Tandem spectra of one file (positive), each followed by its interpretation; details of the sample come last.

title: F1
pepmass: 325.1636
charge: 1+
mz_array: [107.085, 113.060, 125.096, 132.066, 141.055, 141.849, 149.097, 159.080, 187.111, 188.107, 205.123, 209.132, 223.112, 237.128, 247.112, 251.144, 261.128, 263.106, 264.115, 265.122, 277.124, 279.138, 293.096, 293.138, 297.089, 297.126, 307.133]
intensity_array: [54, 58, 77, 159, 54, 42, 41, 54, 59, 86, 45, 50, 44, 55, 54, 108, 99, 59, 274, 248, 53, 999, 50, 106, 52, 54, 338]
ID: Precursor loses CH4O to 293.138. Low-mass fragments fit 141.055 C7H9O3+, 132.066 C5H10NO3+, 125.096 C8H13O+, 113.060 C6H9O2+, 107.085 C8H11+. No formula scored well. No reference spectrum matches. Elutes at 718 s.

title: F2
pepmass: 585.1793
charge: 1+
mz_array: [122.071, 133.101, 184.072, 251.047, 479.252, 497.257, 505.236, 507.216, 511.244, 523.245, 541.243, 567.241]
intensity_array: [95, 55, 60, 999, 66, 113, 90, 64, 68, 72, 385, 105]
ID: Low-mass fragments fit 133.101 C10H13+, 122.071 C6H8N3+. No formula scored well. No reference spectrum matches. Elutes at 903 s.

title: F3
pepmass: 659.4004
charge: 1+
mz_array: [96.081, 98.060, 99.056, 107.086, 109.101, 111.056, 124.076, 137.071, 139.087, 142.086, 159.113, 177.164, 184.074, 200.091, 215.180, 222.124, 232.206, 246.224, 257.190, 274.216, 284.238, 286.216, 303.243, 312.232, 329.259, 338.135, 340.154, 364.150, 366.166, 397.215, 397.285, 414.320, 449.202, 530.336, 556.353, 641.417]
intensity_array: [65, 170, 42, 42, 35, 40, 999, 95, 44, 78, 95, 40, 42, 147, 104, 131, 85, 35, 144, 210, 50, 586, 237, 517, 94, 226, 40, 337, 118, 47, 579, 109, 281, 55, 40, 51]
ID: Low-mass fragments fit 159.113 C7H15N2O2+, 142.086 C7H12NO2+, 137.071 C7H9N2O+, 124.076 C7H10NO+, 98.060 C5H8NO+, 96.081 C6H10N+. Candidate ion formulas, none certain: C35H55N4O8+ (score 0.19, explains 100%). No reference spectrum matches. Elutes at 1035 s.

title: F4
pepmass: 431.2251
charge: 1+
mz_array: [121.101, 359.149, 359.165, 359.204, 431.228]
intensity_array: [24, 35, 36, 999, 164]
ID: Candidate ion formulas, none certain: C19H36NaO9+ (score 0.33, explains 74%). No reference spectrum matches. Elutes at 811 s.

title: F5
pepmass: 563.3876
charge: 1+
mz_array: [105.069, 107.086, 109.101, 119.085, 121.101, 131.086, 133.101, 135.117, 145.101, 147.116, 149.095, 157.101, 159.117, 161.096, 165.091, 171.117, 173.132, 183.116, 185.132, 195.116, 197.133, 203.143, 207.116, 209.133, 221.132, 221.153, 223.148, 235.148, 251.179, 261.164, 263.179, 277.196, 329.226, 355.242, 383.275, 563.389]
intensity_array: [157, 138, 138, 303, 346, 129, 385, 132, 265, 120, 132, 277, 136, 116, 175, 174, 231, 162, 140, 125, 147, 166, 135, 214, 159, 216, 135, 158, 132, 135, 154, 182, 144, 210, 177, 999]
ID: Likely formula C40H50O2 ([M+H]+, ion C40H51O2+). (p = 0.88). Elutes at 1200 s.
Fragment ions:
m/z 563.389 C40H51O2+ (precursor)
m/z 355.242 C27H31+
m/z 329.226 C25H29+
m/z 263.179 C20H23+
m/z 261.164 C20H21+
m/z 251.179 C19H23+
m/z 235.148 C18H19+
m/z 223.148 C17H19+
m/z 221.153 C14H21O2+
m/z 221.132 C17H17+
m/z 209.133 C16H17+
m/z 207.116 C16H15+
m/z 203.143 C14H19O+
m/z 197.133 C15H17+
m/z 195.116 C15H15+
m/z 185.132 C14H17+
m/z 183.116 C14H15+
m/z 173.132 C13H17+
m/z 171.117 C13H15+
m/z 165.091 C10H13O2+
m/z 161.096 C11H13O+
m/z 159.117 C12H15+
m/z 157.101 C12H13+
m/z 149.095 C10H13O+
m/z 147.116 C11H15+
m/z 145.101 C11H13+
m/z 135.117 C10H15+
m/z 133.101 C10H13+
m/z 131.086 C10H11+
m/z 121.101 C9H13+
m/z 119.085 C9H11+
m/z 109.101 C8H13+
m/z 107.086 C8H11+
m/z 105.069 C8H9+

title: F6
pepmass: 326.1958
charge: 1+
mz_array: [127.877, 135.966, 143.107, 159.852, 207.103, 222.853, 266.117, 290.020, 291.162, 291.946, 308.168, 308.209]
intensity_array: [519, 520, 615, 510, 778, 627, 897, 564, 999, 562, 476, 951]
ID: Tentative composition C17H28NO5+. This scan alone may not settle the call. Elutes at 901 s.

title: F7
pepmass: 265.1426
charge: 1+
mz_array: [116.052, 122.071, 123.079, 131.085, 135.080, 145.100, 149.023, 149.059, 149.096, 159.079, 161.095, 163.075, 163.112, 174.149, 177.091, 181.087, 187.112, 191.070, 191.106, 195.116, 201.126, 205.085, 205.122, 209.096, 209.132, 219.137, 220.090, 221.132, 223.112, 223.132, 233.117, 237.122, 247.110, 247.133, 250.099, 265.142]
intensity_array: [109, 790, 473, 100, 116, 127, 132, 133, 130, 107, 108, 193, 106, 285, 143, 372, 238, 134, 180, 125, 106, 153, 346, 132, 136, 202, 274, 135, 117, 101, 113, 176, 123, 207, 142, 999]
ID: Likely formula C15H20O4 ([M+H]+, ion C15H21O4+). Elutes at 676 s.

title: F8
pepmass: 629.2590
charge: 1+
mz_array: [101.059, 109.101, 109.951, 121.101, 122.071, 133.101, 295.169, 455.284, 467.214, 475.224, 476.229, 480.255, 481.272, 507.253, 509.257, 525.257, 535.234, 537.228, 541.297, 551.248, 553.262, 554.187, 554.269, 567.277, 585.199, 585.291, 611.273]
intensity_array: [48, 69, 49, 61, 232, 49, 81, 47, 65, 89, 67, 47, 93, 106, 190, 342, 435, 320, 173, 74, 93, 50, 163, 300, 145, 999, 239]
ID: Low-mass fragments fit 122.071 C6H8N3+, 121.101 C9H13+, 109.101 C8H13+. No formula scored well. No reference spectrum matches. Elutes at 830 s.

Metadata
Source given for the study: environmental samples
Instrument: Q Exactive
Preparation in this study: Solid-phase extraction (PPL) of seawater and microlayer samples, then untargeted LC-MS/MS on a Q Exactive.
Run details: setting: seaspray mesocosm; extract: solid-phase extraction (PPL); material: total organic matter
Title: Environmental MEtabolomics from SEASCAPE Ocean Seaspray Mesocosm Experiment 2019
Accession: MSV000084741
